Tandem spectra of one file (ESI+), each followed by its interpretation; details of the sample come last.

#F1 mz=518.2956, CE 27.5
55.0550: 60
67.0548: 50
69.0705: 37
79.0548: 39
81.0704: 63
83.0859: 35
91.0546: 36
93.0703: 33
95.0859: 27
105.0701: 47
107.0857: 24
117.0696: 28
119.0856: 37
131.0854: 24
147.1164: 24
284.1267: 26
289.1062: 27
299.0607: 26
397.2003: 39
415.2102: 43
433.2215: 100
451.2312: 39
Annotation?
Tentative composition C25H44NO10+.
Annotated peaks: 284.1267 = C14H20O6+•; 147.1164 = C11H15+; 131.0854 = C10H11+; 119.0856 = C9H11+; 117.0696 = C9H9+; 107.0857 = C8H11+; 105.0701 = C8H9+; 95.0859 = C7H11+; 93.0703 = C7H9+; 91.0546 = C7H7+; 83.0859 = C6H11+; 81.0704 = C6H9+; 79.0548 = C6H7+; 69.0705 = C5H9+; 67.0548 = C5H7+; 55.0550 = C4H7+

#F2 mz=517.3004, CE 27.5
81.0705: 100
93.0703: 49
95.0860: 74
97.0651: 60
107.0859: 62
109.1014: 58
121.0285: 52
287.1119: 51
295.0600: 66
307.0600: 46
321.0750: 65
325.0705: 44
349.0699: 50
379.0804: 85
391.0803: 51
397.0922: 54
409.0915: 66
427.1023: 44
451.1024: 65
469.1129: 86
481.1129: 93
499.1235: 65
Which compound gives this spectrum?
Tentative composition C26H45O10+.

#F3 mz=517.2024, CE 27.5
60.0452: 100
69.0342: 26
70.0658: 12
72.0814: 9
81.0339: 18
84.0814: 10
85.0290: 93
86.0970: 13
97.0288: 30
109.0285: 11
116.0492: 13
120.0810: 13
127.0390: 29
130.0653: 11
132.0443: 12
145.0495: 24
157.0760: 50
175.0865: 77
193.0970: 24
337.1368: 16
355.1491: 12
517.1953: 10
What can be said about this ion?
Tentative composition C22H33N2O12+.
Annotated peaks: 193.0970 = C10H13N2O2+; 175.0865 = C10H11N2O+; 157.0760 = C10H9N2+; 145.0495 = C6H9O4+; 132.0443 = C8H6NO+; 130.0653 = C9H8N+; 127.0390 = C6H7O3+; 120.0810 = C8H10N+; 116.0492 = C8H6N+; 109.0285 = C6H5O2+; 97.0288 = C5H5O2+; 86.0970 = C5H12N+; 85.0290 = C4H5O2+; 84.0814 = C5H10N+; 81.0339 = C5H5O+; 72.0814 = C4H10N+; 70.0658 = C4H8N+; 69.0342 = C4H5O+; 60.0452 = C2H6NO+

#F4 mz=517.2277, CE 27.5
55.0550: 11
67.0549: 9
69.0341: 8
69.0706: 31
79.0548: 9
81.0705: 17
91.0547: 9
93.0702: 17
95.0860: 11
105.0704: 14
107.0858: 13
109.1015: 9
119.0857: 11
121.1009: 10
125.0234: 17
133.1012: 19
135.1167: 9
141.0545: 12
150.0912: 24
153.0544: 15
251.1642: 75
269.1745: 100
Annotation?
Tentative composition C24H37O12+.
Annotated peaks: 269.1745 = C15H25O4+; 251.1642 = C15H23O3+; 153.0544 = C8H9O3+; 141.0545 = C7H9O3+; 135.1167 = C10H15+; 133.1012 = C10H13+; 125.0234 = C6H5O3+; 121.1009 = C9H13+; 119.0857 = C9H11+; 109.1015 = C8H13+; 107.0858 = C8H11+; 105.0704 = C8H9+; 95.0860 = C7H11+; 93.0702 = C7H9+; 91.0547 = C7H7+; 81.0705 = C6H9+; 79.0548 = C6H7+; 69.0706 = C5H9+; 69.0341 = C4H5O+; 67.0549 = C5H7+; 55.0550 = C4H7+

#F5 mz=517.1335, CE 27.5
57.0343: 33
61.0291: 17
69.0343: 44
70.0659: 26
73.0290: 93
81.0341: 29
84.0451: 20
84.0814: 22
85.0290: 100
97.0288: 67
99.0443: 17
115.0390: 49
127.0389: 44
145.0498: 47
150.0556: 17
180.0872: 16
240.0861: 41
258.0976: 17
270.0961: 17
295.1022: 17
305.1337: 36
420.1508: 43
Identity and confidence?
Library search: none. No formula scored well. Fragments with one fitting formula: 145.0498 C6H9O4+, 127.0389 C6H7O3+, 115.0390 C5H7O3+, 99.0443 C5H7O2+, 97.0288 C5H5O2+, 85.0290 C4H5O2+, 84.0814 C5H10N+, 73.0290 C3H5O2+.

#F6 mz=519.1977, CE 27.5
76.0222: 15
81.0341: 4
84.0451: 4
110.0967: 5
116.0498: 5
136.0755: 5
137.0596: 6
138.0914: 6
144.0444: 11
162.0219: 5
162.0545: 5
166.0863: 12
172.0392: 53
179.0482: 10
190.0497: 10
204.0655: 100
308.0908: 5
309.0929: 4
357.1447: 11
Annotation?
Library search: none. No formula scored well. Fragments with one fitting formula: 144.0444 C9H6NO+, 138.0914 C8H12NO+, 136.0755 C8H10NO+.

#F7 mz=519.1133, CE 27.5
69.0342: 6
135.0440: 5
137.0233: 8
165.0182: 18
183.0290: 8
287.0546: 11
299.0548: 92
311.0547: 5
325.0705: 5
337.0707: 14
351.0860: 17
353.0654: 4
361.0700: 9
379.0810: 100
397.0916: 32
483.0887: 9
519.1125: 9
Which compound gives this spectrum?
Tentative composition C24H23O13+.
Annotated peaks: 519.1125 = precursor; 397.0916 = C21H17O8+ (C3H6O5 lost); 379.0810 = C21H15O7+ (C3H8O6 lost); 353.0654 = C19H13O7+ (C5H10O6 lost); 351.0860 = C20H15O6+ (C4H8O7 lost); 337.0707 = C19H13O6+ (C5H10O7 lost); 325.0705 = C18H13O6+ (C6H10O7 lost); 311.0547 = C17H11O6+; 299.0548 = C16H11O6+; 183.0290 = C8H7O5+; 165.0182 = C8H5O4+; 137.0233 = C7H5O3+; 135.0440 = C8H7O2+; 69.0342 = C4H5O+

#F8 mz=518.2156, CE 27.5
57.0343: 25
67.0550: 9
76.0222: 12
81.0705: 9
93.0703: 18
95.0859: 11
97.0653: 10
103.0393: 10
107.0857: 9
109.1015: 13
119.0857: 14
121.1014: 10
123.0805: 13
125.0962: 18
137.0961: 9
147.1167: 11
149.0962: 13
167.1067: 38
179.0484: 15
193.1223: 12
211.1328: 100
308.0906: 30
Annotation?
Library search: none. No formula scored well. Fragments with one fitting formula: 149.0962 C10H13O+, 147.1167 C11H15+, 137.0961 C9H13O+, 125.0962 C8H13O+, 123.0805 C8H11O+, 121.1014 C9H13+, 119.0857 C9H11+, 109.1015 C8H13+, 107.0857 C8H11+, 103.0393 C4H7O3+, 97.0653 C6H9O+, 95.0859 C7H11+, 93.0703 C7H9+, 81.0705 C6H9+.

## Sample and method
Organism listed for the study: Passiflora edulis
Acquired on: Q Exactive
Dataset: Reference metabolome of Passiflora edulis, several tissues, redundant spectra removed
